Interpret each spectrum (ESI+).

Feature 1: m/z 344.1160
data = {177.0920: (100, "C11H13O2+"), 219.1007: (91, "C13H15O3+"), 149.0964: (76, "C10H13O+"), 163.0421: (68, "C6H11O3S+"), 224.0927: 55, 344.1160: (54, "precursor"), 191.1075: (53, "C12H15O2+"), 178.0917: 36, 139.0388: (34, "C7H7O3+"), 135.0828: (31, "C6H15OS+"), 159.0842: (27, "C8H15OS+"), 173.0985: (26, "C9H17OS+"), 126.0216: (20, "C2H8NO3S+"), 220.1035: 19, 131.0854: (18, "C10H11+"), 288.0508: (17, "C11H14NO6S+"), 175.1135: (15, "C9H19OS+"), 145.1037: (14, "C8H17S+"), 160.0777: (13, "C7H14NOS+"), 135.0431: (13, "C8H7O2+"), 164.0383: (13, "C5H10NO3S+"), 150.0994: 12}
Assignment: Tentative composition C15H22NO6S+. Elutes at 2.7 min.

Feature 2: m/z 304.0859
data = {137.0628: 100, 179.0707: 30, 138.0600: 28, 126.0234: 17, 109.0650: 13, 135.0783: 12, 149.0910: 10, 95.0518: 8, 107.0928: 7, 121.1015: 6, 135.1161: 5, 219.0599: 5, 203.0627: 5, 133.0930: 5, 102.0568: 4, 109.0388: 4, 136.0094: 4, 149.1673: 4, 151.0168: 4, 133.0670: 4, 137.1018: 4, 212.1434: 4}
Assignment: By mass alone: 149.0910 C5H13N2O3+, 121.1015 C9H13+. Elutes at 2.4 min.

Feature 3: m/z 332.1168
data = {161.0962: (100, "C11H13O+"), 189.0935: (52, "C9H17O2S+"), 179.1058: (39, "C11H15O2+"), 135.0826: (28, "C6H15OS+"), 147.0828: (28, "C7H15OS+"), 133.1024: (26, "C10H13+"), 163.1160: (24, "C8H19OS+"), 148.0014: 18, 165.0977: 17, 314.0926: 13, 121.0677: (12, "C5H13OS+"), 137.0941: 12, 145.0661: (12, "C10H9O+"), 110.0617: 10, 146.0724: 9, 180.1100: 9, 167.0695: (9, "C9H11O3+"), 126.0254: 8, 187.0808: 8, 119.0893: (8, "C6H15S+"), 145.0957: 8, 179.0693: (7, "C10H11O3+")}
Assignment: Tentative composition C14H22NO6S+. Elutes at 2.7 min.

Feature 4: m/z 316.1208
data = {135.1185: 100, 163.1131: (90, "C11H15O+"), 191.1112: (33, "C9H19O2S+"), 145.1021: (27, "C11H13+"), 107.0876: 24, 164.1165: 17, 135.0863: 17, 121.1015: (16, "C9H13+"), 147.0818: 12, 149.0966: (11, "C10H13O+"), 119.0863: (11, "C9H11+"), 161.0941: 10, 105.0705: (10, "C8H9+"), 136.1199: 10, 126.0221: (9, "C2H8NO3S+"), 165.0909: (8, "C10H13O2+"), 208.0734: 7, 120.0790: (6, "C8H10N+"), 145.0634: (5, "C10H9O+"), 167.1147: 5, 145.0468: 5, 239.0908: (5, "C12H15O5+")}
Assignment: Tentative composition C14H22NO5S+. Another ion of the same compound would help confirm this. Elutes at 2.8 min.

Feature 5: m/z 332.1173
data = {161.0985: (100, "C8H17OS+"), 135.0793: (29, "C9H11O+"), 179.1076: (25, "C11H15O2+"), 163.1110: (23, "C11H15O+"), 165.0910: (22, "C10H13O2+"), 147.0805: (19, "C10H11O+"), 121.0692: (19, "C5H13OS+"), 189.0907: (18, "C12H13O2+"), 149.0612: 16, 162.1018: 16, 167.0709: (15, "C9H11O3+"), 135.1164: (13, "C10H15+"), 274.0706: 11, 189.0758: (11, "C8H13O5+"), 314.0974: 11, 146.0732: 11, 191.1053: (10, "C12H15O2+"), 126.0219: (10, "C2H8NO3S+"), 145.0681: (9, "C7H13OS+"), 174.0680: 9, 133.1033: (8, "C7H17S+"), 148.0025: 8}
Assignment: Tentative composition C14H22NO6S+. This scan alone may not settle the call. Elutes at 2.8 min.

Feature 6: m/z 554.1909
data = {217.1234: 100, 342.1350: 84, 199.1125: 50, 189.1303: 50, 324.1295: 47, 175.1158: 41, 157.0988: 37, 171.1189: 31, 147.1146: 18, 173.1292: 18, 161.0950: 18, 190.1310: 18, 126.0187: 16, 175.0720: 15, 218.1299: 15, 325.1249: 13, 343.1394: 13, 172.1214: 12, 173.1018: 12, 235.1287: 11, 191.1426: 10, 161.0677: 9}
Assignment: By mass alone: 173.1018 C6H13N4O2+, 126.0187 C5H4NO3+. Elutes at 1.9 min.

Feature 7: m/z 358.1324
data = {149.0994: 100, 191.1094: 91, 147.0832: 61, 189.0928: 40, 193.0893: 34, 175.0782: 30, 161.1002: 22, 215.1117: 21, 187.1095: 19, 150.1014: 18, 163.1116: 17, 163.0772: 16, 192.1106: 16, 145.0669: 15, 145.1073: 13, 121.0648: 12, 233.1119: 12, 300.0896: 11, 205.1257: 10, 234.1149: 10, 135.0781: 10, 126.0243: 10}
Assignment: No annotation. Elutes at 2.6 min.

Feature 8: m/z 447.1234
data = {165.0670: (100, "C8H14KO+"), 223.0714: (54, "C10H16KO3+"), 253.0828: (32, "C11H18KO4+"), 189.0796: 22, 195.0780: (12, "C9H16KO2+"), 177.0666: (9, "C9H14KO+"), 131.0739: 9, 166.0714: 9, 218.0696: 7, 235.0714: (6, "C11H16KO3+"), 254.0883: 6, 224.0709: 4, 271.0967: 4, 141.0185: 4}
Assignment: Tentative composition C17H28KO11+. Another ion of the same compound would help confirm this. Elutes at 1.0 min.

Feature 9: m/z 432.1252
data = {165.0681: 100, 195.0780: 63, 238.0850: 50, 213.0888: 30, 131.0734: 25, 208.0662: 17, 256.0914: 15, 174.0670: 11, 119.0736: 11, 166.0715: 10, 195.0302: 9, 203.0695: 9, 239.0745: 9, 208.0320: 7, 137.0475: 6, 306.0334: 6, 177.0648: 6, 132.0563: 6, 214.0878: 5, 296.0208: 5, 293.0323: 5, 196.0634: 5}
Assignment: Losses from the precursor: C6H8O6 to 256.0914. Elutes at 0.4 min.

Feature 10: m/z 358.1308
data = {163.0767: (100, "C10H11O2+"), 147.0825: (61, "C7H15OS+"), 205.1219: (47, "C13H17O2+"), 190.0187: 37, 126.0525: 33, 187.1147: (31, "C10H19OS+"), 148.0881: 28, 233.1100: 26, 163.1132: 26, 191.0227: 23, 149.1015: 22, 215.1029: 21, 189.0967: 20, 126.0360: (19, "C6H8NS+"), 145.0647: (18, "C10H9O+"), 208.0329: 17, 119.0861: (17, "C9H11+"), 161.0981: (15, "C8H17OS+"), 209.0308: 14, 135.0798: (14, "C9H11O+"), 131.0890: (14, "C7H15S+"), 190.0780: 13}
Assignment: Tentative composition C16H24NO6S+. Elutes at 2.3 min.
Possible structures for C16H23NO6S [M+H]+ (probability): Cc1cc(C)c(C(=O)O)c(CC(C)(C)C(=O)NCCS(=O)(=O)O)c1 (in silico): 0.15; other: 0.85

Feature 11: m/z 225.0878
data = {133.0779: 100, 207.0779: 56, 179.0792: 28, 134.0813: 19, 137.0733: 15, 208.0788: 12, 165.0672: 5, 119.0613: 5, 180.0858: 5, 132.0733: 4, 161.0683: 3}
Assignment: Ranked ion formulas (unconfirmed): C8H18O5P+, score 0.51. If right, neutral C8H17O5P, [M+H]+. Under C8H18O5P+: assigned ions: 207.0779 C8H16O4P+, 165.0672 C6H14O3P+. Losses from the precursor: H2O to 207.0779. Elutes at 1.8 min.

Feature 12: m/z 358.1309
data = {163.0771: (100, "C7H15O2S+"), 147.0811: (86, "C10H11O+"), 205.1228: (48, "C13H17O2+"), 233.1185: 44, 187.1134: (33, "C10H19OS+"), 215.1043: (30, "C14H15O2+"), 191.1073: (30, "C12H15O2+"), 149.0969: (25, "C10H13O+"), 164.0810: 25, 119.0863: (17, "C9H11+"), 175.0792: (16, "C8H15O2S+"), 163.1134: (16, "C8H19OS+"), 173.0955: (16, "C12H13O+"), 234.1234: 12, 145.0978: 12, 135.0790: (11, "C9H11O+"), 145.0621: 9, 159.1178: (9, "C12H15+"), 172.0883: 9, 216.1130: 8, 206.1189: 7, 161.0984: (7, "C8H17OS+")}
Assignment: Tentative composition C16H24NO6S+. Elutes at 2.5 min.

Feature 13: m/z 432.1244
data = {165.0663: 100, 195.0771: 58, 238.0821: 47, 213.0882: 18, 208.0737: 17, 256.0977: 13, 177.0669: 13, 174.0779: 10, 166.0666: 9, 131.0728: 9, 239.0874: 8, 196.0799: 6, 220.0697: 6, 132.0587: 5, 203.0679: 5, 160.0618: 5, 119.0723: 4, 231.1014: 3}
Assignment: No annotation. Elutes at 0.6 min.

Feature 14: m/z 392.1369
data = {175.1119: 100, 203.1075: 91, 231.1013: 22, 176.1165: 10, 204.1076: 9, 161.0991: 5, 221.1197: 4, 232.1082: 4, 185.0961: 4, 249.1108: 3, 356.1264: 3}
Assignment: Unknown. Elutes at 2.5 min.

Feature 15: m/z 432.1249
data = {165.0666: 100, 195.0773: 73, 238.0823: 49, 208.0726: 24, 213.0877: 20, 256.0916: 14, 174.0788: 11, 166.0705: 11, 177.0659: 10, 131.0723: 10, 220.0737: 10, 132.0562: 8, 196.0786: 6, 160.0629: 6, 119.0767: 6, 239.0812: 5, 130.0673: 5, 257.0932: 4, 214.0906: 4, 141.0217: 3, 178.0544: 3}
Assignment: Losses from the precursor: C6H8O6 to 256.0916. Elutes at 0.8 min.

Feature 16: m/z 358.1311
data = {163.0751: (100, "C10H11O2+"), 147.0810: (80, "C10H11O+"), 233.1176: (50, "C14H17O3+"), 205.1225: (44, "C13H17O2+"), 191.1066: (33, "C12H15O2+"), 215.1034: 29, 187.1113: (29, "C13H15O+"), 149.0965: (29, "C10H13O+"), 175.0797: (26, "C8H15O2S+"), 119.0864: (21, "C9H11+"), 163.1155: (19, "C8H19OS+"), 159.1176: (16, "C12H15+"), 145.1003: (13, "C11H13+"), 135.0821: (13, "C6H15OS+"), 189.0901: (12, "C12H13O2+"), 173.0950: (11, "C12H13O+"), 300.0928: 9, 148.0850: 8, 161.0978: (8, "C8H17OS+"), 164.0787: 8, 175.0505: 8, 147.0517: 7}
Assignment: Tentative composition C16H24NO6S+. Elutes at 2.5 min.

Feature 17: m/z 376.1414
data = {163.0762: (100, "C10H11O2+"), 147.0809: (66, "C10H11O+"), 233.1181: 66, 205.1234: 48, 187.1139: (46, "C10H19OS+"), 215.1063: (33, "C14H15O2+"), 191.1071: (26, "C12H15O2+"), 175.0764: (25, "C11H11O2+"), 217.1236: 20, 163.1110: (17, "C11H15O+"), 135.0818: 16, 173.0961: (14, "C12H13O+"), 319.1384: 13, 119.0879: (13, "C6H15S+"), 175.1149: (12, "C9H19OS+"), 189.1286: 12, 149.0972: (10, "C10H13O+"), 148.0807: 10, 145.1015: (10, "C11H13+"), 161.0969: (9, "C11H13O+"), 189.0963: 9, 159.1189: (9, "C9H19S+")}
Assignment: Tentative composition C16H26NO7S+. This scan alone may not settle the call. Elutes at 2.5 min.

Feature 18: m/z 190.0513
data = {162.0553: (100, "C9H8NO2+"), 163.0617: 16, 144.0454: (15, "C9H6NO+"), 116.0458: 6, 160.0771: 5, 117.0489: 4}
Assignment: [M+H]+ of C10H7NO3, probably Kynurenic acid, O=C(O)c1cc(=O)c2ccccc2[nH]1. Likely class: Quinolines and derivatives. Elutes at 1.2 min.
Possible structures for C10H7NO3 [M+H]+ (probability): Kynurenic acid, O=C(O)c1cc(=O)c2ccccc2[nH]1: 0.79; 8-hydroxy-2-quinolinecarboxylic acid, O=C(O)c1ccc2cccc(O)c2n1: 0.05; other: 0.16

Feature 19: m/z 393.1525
data = {216.0886: (100, "C10H10N5O+"), 240.0921: (69, "C5H14N5O6+"), 300.1048: 59, 191.1131: (30, "C6H15N4O3+"), 217.0923: 22, 191.0791: 18, 246.0992: 17, 159.1199: 13, 272.1153: (13, "C13H14N5O2+"), 241.0918: (11, "C9H13N4O4+"), 391.1656: 11, 268.0861: 11, 161.0950: (9, "C11H13O+"), 301.1186: 9, 149.0201: 9, 231.1335: 8, 215.1037: 8, 230.1121: (8, "C9H16N3O4+"), 233.1236: (8, "C8H17N4O4+"), 147.0656: 8, 315.1263: (7, "C12H19N4O6+"), 187.1141: 7}
Assignment: Tentatively COC(=O)NC(C(=O)OC)C(O)Cc1c(C)nc2n(C)c3nc[nH]c3c(=O)n12 (C16H20N6O6, [M+H]+). This scan alone may not settle the call. Elutes at 2.8 min.
Possible structures for C16H20N6O6 [M+H]+ (probability): COC(=O)NC(C(=O)OC)C(O)Cc1c(C)nc2n(C)c3nc[nH]c3c(=O)n12: 0.61; other: 0.39

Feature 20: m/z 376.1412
data = {163.0763: (100, "C10H11O2+"), 233.1194: (80, "C11H21O3S+"), 147.0830: (61, "C7H15OS+"), 205.1220: (37, "C13H17O2+"), 175.1125: (36, "C12H15O+"), 215.1078: 35, 191.1080: 29, 163.1170: 27, 217.1276: 25, 189.0949: (24, "C9H17O2S+"), 187.1109: (17, "C13H15O+"), 175.0776: (14, "C8H15O2S+"), 206.1265: 14, 203.1113: (14, "C10H19O2S+"), 145.0965: 13, 173.0985: (12, "C9H17OS+"), 216.0903: 11, 149.0957: (11, "C10H13O+"), 231.1013: (10, "C14H15O3+"), 119.0851: (10, "C9H11+"), 161.1002: (10, "C8H17OS+"), 143.0834: 10}
Assignment: Tentative composition C16H26NO7S+. This scan alone may not settle the call. Elutes at 2.3 min.

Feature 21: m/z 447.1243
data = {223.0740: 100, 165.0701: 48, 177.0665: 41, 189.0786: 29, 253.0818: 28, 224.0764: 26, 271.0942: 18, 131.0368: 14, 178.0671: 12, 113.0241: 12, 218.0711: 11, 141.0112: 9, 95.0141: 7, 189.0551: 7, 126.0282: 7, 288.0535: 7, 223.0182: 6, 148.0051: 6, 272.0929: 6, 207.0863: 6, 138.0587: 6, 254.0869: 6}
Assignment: Losses from the precursor: C6H8O6 to 271.0942. By mass alone: 113.0241 C5H5O3+. Elutes at 0.5 min.

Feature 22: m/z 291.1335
data = {123.0812: (100, "C8H11O+"), 273.1238: (66, "C15H17N2O3+"), 151.0772: 60, 126.0219: 34, 227.1182: (30, "C14H15N2O+"), 245.1337: 23, 95.0857: (22, "C7H11+"), 105.0711: (19, "C8H9+"), 214.1091: 14, 199.1264: 11, 109.0700: 11, 274.1236: 11, 245.1010: 9, 228.1183: 8, 291.1306: (8, "precursor"), 186.1140: 7, 108.0146: 6, 165.0456: 5, 123.0478: 5, 185.1076: (5, "C12H13N2+"), 137.0640: 5, 200.1343: 4}
Assignment: C15H19N2O4+; most likely C15H18N2O4 as [M+H]+. No structure assigned. This scan alone may not settle the call. Elutes at 1.7 min.

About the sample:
Source given for the study: animalia
MS platform: maXis
Preparation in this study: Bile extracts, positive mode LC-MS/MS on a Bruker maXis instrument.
Method: positive mode LC-MS/MS, maXis
Material: bile
Project: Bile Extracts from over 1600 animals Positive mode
